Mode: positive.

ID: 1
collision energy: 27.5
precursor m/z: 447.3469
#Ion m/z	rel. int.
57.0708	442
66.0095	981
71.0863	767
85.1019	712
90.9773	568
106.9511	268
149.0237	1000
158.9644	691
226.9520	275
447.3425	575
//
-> Small ions: 85.1019 C6H13+. Retention time: 8.8 min.

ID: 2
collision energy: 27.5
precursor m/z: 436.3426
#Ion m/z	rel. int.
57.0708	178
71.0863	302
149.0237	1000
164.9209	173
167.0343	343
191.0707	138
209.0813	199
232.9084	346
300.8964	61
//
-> Tentatively Diisononyl phthalate, CC(C)CCCCCCOC(=O)c1ccccc1C(=O)OCCCCCCC(C)C or a related isomer (C26H42O4, [M+NH4]+). Class: Benzene and substituted derivatives. Confidence 0.68. Retention time: 8.8 min.
Chance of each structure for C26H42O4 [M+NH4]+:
Diisononyl phthalate, CC(C)CCCCCCOC(=O)c1ccccc1C(=O)OCCCCCCC(C)C, p=0.27
3-O-pentadecyl 1-O-propyl benzene-1,3-dicarboxylate, CCCCCCCCCCCCCCCOC(=O)c1cccc(C(=O)OCCC)c1, p=0.03
Dinonyl phthalate, CCCCCCCCCOC(=O)c1ccccc1C(=O)OCCCCCCCCC, p=0.03
Octyl decyl phthalate, CCCCCCCCCCOC(=O)c1ccccc1C(=O)OCCCCCCCC, p=0.03
other, p=0.64
Peak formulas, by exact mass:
57.0708 = C4H9+
71.0863 = C5H11+
149.0237 = C8H5O3+
167.0343 = C8H7O4+
191.0707 = C11H11O3+
209.0813 = C11H13O4+

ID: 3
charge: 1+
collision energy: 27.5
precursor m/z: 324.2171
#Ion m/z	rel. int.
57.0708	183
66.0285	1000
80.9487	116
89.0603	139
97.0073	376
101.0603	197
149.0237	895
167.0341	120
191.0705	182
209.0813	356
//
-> C18H30NO4+; most likely C18H26O4 as [M+NH4]+. No structure assigned. A better scan would help confirm this. Confidence 0.84. Retention time: 8.8 min.
Peak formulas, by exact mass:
57.0708 = C4H9+
101.0603 = C5H9O2+
149.0237 = C8H5O3+ loss of C10H25NO
167.0341 = C8H7O4+ loss of C10H23N
209.0813 = C11H13O4+ loss of C7H17N

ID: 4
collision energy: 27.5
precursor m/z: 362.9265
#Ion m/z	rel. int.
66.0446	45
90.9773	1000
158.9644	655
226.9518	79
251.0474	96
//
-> Reads as salt cluster ion (C5H5O10Na6+). Confidence 0.94. Retention time: 8.8 min.

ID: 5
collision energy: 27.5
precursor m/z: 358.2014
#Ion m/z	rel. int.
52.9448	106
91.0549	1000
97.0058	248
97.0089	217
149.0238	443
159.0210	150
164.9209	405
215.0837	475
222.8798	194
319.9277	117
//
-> Small ions: 91.0549 C7H7+. Retention time: 8.8 min.

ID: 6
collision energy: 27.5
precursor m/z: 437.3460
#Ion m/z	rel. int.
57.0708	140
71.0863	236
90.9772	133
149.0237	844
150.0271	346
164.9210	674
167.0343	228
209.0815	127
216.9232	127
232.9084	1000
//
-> Ion formula C26H46NO4+; adduct and structure open. What was isolated is the M+1 isotope of that ion. Retention time: 8.8 min.

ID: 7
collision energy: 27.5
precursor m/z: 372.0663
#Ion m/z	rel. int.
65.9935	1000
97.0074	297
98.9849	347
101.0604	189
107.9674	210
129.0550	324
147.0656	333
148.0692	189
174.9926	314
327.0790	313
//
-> Small ions: 147.0656 C6H11O4+, 129.0550 C6H9O3+, 101.0604 C5H9O2+. The spectrum may be mixed. Retention time: 8.8 min.

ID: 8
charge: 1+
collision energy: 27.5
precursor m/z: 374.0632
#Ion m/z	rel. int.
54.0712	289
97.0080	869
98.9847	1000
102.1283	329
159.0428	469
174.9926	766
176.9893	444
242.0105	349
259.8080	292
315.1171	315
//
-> Likely inorganic or metal-containing ion. A better scan would help confirm this. Confidence 0.78. Retention time: 8.8 min.

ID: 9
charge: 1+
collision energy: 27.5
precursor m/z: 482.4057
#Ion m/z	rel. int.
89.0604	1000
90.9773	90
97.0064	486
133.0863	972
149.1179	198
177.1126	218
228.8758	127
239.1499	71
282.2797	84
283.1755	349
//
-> C25H56NO7+; most likely C25H52O7 as [M+NH4]+. No structure assigned. Class: Organooxygen compounds. Confidence 0.88. Retention time: 8.8 min.
Chance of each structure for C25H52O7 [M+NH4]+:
CCCCCCCCCCCCCOCCOCCOCCOCCOCCOCCO, p=0.27
CCCCCCCCCCCC(C)OCCOCCOCCOCCOCCOCCO (in silico), p=0.08
other, p=0.65
Peak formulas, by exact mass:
149.1179 = C7H17O3+
239.1499 = C10H23O6+
283.1755 = C12H27O7+ loss of C13H29N

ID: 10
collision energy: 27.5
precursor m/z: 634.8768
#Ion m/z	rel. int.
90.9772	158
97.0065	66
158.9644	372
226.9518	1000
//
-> Likely inorganic or metal-containing ion. Confidence 0.80. Retention time: 8.8 min.

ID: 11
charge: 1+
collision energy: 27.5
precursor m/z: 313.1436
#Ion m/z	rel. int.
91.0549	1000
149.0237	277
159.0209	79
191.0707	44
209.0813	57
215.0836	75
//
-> [M+H]+ of C19H20O4; probably Benzyl butyl phthalate, CCCCOC(=O)c1ccccc1C(=O)OCc1ccccc1 or a near isomer. Confidence 0.83. Retention time: 8.9 min.
Chance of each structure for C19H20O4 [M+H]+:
Benzyl butyl phthalate, CCCCOC(=O)c1ccccc1C(=O)OCc1ccccc1, p=0.83
other, p=0.17
Peak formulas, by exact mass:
91.0549 = C7H7+
149.0237 = C8H5O3+ loss of C11H16O
191.0707 = C11H11O3+ loss of C8H10O
209.0813 = C11H13O4+ loss of C8H8

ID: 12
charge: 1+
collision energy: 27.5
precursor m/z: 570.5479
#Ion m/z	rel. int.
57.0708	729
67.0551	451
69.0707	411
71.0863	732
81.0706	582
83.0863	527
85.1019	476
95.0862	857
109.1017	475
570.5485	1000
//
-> Best ion formula, uncertain: C35H72NO4+. This spectrum alone may not be enough to confirm it. Confidence 0.53. Retention time: 8.9 min.
Peak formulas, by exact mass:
57.0708 = C4H9+
67.0551 = C5H7+
69.0707 = C5H9+
71.0863 = C5H11+
81.0706 = C6H9+
83.0863 = C6H11+
85.1019 = C6H13+
95.0862 = C7H11+
109.1017 = C8H13+
570.5485 = C35H72NO4+ (precursor)

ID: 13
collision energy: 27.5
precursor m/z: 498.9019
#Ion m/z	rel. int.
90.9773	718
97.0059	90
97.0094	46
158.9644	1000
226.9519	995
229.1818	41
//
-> Reads as salt cluster ion (C7H3O10F6Na6+). Confidence 0.96. Retention time: 8.9 min.

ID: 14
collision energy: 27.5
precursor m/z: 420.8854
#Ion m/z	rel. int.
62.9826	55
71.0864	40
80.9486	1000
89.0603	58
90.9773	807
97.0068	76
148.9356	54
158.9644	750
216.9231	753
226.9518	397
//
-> Likely inorganic or metal-containing ion. Confidence 0.80. Retention time: 8.9 min.

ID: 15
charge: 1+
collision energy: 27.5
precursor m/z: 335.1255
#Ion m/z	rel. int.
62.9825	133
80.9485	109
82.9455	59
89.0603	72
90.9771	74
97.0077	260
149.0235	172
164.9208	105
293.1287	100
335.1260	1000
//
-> Ion formula C19H20NaO4+; adduct and structure open. Another ion of the same compound would help confirm this. Retention time: 8.9 min.

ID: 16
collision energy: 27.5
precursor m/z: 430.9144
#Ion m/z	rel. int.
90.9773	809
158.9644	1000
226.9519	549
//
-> Reads as salt cluster ion (C6H6O12Na7+). Confidence 0.84. Retention time: 8.9 min.

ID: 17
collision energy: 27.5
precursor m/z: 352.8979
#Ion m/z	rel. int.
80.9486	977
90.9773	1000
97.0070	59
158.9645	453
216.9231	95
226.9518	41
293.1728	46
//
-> Likely inorganic or metal-containing ion. Confidence 0.80. Retention time: 8.9 min.

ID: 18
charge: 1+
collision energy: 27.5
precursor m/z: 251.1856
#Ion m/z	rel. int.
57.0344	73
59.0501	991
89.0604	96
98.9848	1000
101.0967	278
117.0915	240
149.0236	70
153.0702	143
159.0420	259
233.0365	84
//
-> C12H27O5+; most likely C12H26O5 as [M+H]+. No structure assigned. Confidence 0.98. The spectrum may be mixed. Retention time: 8.9 min.
Chance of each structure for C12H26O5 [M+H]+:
Tetrapropylene glycol, CC(O)COC(C)COC(C)COC(C)CO, p=0.31
1-[2-[2-(2-hydroxypropoxy)propoxy]propoxy]propan-2-ol, CC(O)COCC(C)OCC(C)OCC(C)O, p=0.06
3-[3-[3-(3-hydroxypropoxy)propoxy]propoxy]propan-1-ol, OCCCOCCCOCCCOCCCO, p=0.05
CC(O)COC(C)COCC(C)OCC(C)O, p=0.03
other, p=0.55
Peak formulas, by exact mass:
57.0344 = C3H5O+ loss of C9H22O4
59.0501 = C3H7O+ loss of C9H20O4
89.0604 = C4H9O2+ loss of C8H18O3
101.0967 = C6H13O+ loss of C6H14O4
117.0915 = C6H13O2+ loss of C6H14O3

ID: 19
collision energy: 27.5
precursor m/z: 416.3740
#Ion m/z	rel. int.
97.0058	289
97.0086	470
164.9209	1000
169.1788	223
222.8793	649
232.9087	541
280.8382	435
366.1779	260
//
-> Best ion formula, uncertain: C24H50NO4+. A better scan would help confirm this. Much of the strong signal is not assigned to this ion. Retention time: 8.9 min.

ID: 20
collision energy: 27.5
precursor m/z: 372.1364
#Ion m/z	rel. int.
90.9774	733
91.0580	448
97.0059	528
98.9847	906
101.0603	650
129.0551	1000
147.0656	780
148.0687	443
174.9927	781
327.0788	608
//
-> Mass differences fit C2H7N to 327.0788. Small ions: 147.0656 C6H11O4+, 129.0551 C6H9O3+, 101.0603 C5H9O2+. The spectrum may be mixed. Retention time: 8.9 min.

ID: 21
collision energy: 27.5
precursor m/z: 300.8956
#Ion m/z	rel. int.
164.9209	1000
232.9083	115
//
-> Likely inorganic or metal-containing ion. Confidence 0.80. The spectrum may be mixed. Retention time: 8.9 min.

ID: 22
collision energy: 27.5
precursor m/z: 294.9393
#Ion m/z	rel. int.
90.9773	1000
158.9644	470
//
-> Likely inorganic or metal-containing ion. Confidence 0.80. Retention time: 9.0 min.

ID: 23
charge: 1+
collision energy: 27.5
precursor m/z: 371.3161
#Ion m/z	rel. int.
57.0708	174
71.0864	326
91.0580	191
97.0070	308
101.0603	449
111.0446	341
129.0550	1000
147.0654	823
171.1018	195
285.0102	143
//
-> Likely Di(2-ethylhexyl) adipate, CCCCC(CC)COC(=O)CCCCC(=O)OCC(CC)CCCC (C22H42O4, [M+H]+). Confidence 0.86. Retention time: 9.0 min.
Chance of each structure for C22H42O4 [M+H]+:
Di(2-ethylhexyl) adipate, CCCCC(CC)COC(=O)CCCCC(=O)OCC(CC)CCCC, p=0.86
other, p=0.14
Peak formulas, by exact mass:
57.0708 = C4H9+ (piece *CCCC)
71.0864 = C5H11+
101.0603 = C5H9O2+
111.0446 = C6H7O2+
129.0550 = C6H9O3+
147.0654 = C6H11O4+
171.1018 = C9H15O3+

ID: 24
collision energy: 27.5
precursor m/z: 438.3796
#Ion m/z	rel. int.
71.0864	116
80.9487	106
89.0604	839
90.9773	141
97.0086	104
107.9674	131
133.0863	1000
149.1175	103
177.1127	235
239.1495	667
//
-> C23H52NO6+; most likely C23H48O6 as [M+NH4]+. No structure assigned. Confidence 0.86. Retention time: 9.0 min.
Chance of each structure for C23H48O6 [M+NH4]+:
2-[2-[2-[2-(2-tridecoxyethoxy)ethoxy]ethoxy]ethoxy]ethanol, CCCCCCCCCCCCCOCCOCCOCCOCCOCCO, p=0.13
CCCCCCCCCCCC(C)OCCOCCOCCOCCOCCO (in silico), p=0.08
CCCCCCCC(CCCCC)OCCOCCOCCOCCOCCO, p=0.03
other, p=0.76
Peak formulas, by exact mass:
71.0864 = C5H11+
149.1175 = C7H17O3+
239.1495 = C10H23O6+ loss of C13H29N

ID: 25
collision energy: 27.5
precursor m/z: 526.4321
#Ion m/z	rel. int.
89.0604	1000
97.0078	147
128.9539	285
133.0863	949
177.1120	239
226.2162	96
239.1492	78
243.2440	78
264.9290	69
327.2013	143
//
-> C27H60NO8+; most likely C27H56O8 as [M+NH4]+. No structure assigned. Confidence 0.90. Retention time: 9.0 min.
Chance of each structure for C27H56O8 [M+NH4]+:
CCCCCCCCCCCCCOCCOCCOCCOCCOCCOCCOCCO, p=0.27
CC(C)CCCCCCCCCCOCCOCCOCCOCCOCCOCCOCCO, p=0.07
CCCCCCCCCCCC(C)OCCOCCOCCOCCOCCOCCOCCO (in silico), p=0.04
other, p=0.62
Peak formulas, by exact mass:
239.1492 = C10H23O6+

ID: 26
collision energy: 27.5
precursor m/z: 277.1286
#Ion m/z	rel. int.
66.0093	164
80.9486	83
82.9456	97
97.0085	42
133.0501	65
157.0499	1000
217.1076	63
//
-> Likely Triethyl citrate, CCOC(=O)CC(O)(CC(=O)OCC)C(=O)OCC (C12H20O7, [M+H]+). Confidence 0.86. Retention time: 9.0 min.
Chance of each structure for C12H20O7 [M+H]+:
Triethyl citrate, CCOC(=O)CC(O)(CC(=O)OCC)C(=O)OCC, p=0.86
other, p=0.14
Peak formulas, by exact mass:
66.0093 = C4H2O+•
133.0501 = C5H9O4+ loss of C7H12O3
157.0499 = C7H9O4+ loss of C5H12O3
217.1076 = C10H17O5+ loss of C2H4O2

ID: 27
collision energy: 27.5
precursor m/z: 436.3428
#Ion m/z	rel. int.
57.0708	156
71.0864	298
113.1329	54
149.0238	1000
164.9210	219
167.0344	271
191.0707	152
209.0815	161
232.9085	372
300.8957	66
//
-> Tentatively Diisononyl phthalate, CC(C)CCCCCCOC(=O)c1ccccc1C(=O)OCCCCCCC(C)C or a related isomer (C26H42O4, [M+NH4]+). Confidence 0.68. Retention time: 9.0 min.
Chance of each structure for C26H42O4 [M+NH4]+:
Diisononyl phthalate, CC(C)CCCCCCOC(=O)c1ccccc1C(=O)OCCCCCCC(C)C, p=0.27
3-O-pentadecyl 1-O-propyl benzene-1,3-dicarboxylate, CCCCCCCCCCCCCCCOC(=O)c1cccc(C(=O)OCCC)c1, p=0.03
Dinonyl phthalate, CCCCCCCCCOC(=O)c1ccccc1C(=O)OCCCCCCCCC, p=0.03
Octyl decyl phthalate, CCCCCCCCCCOC(=O)c1ccccc1C(=O)OCCCCCCCC, p=0.03
other, p=0.64
Peak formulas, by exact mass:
57.0708 = C4H9+
71.0864 = C5H11+
113.1329 = C8H17+
149.0238 = C8H5O3+
167.0344 = C8H7O4+
191.0707 = C11H11O3+
209.0815 = C11H13O4+

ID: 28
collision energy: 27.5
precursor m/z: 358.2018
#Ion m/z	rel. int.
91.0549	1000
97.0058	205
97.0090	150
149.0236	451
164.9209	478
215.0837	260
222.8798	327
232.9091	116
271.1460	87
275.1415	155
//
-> Best ion formula, uncertain: C21H28NO4+. A better scan would help confirm this. Retention time: 9.0 min.

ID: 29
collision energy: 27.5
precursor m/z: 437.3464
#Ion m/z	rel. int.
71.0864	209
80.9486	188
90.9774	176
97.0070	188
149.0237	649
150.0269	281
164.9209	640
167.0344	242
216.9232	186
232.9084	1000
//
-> Ion formula C26H46NO4+; adduct and structure open. What was isolated is the M+1 isotope of that ion. Retention time: 9.0 min.

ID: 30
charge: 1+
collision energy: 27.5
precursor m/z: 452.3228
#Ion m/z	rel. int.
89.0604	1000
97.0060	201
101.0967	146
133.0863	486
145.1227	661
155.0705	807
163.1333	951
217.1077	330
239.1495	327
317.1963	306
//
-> Likely Bis[2-(2-butoxyethoxy)ethyl] hexandioate, CCCCOCCOCCOC(=O)CCCCC(=O)OCCOCCOCCCC (C22H42O8, [M+NH4]+). Confidence 0.71. Retention time: 9.0 min.
Chance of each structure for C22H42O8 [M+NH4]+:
Bis[2-(2-butoxyethoxy)ethyl] hexandioate, CCCCOCCOCCOC(=O)CCCCC(=O)OCCOCCOCCCC, p=0.71
other, p=0.29
Peak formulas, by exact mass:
89.0604 = C4H9O2+
101.0967 = C6H13O+ (piece *CCOCCCC)
133.0863 = C6H13O3+
145.1227 = C8H17O2+ (piece *CCOCCOCCCC)
155.0705 = C8H11O3+
163.1333 = C8H19O3+ (piece *OCCOCCOCCCC)
217.1077 = C10H17O5+
239.1495 = C10H23O6+

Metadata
Organism or sample type: Homo sapiens
Instrument: Thermo Q Exactive Orbitrap
Time: day 19
Extract: ACN phase
Method: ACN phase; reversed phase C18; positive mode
Treatment: adipogenic differentiation cocktail
Strain: TERT-hWA
Material: Adipocyte spheroids
Study: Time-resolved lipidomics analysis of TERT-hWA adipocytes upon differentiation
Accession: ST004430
